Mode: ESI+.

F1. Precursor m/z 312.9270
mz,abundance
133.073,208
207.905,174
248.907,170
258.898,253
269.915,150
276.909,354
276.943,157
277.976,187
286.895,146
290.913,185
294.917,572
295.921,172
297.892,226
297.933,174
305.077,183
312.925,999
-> Reads as inorganic or metal-containing ion. This scan alone may not settle the call. Observed at 1.2 min.

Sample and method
Organism: Homo sapiens
Mass spectrometer: maXis
Preparation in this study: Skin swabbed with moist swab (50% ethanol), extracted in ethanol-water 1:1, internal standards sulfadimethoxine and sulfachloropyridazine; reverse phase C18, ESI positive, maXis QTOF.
Material: facial skin swab
Extract: ethanol-water 1:1
Clinical group: healthy
Method: C18 reverse phase, ESI positive, maXis
Title: Shiseido skin samples
MassIVE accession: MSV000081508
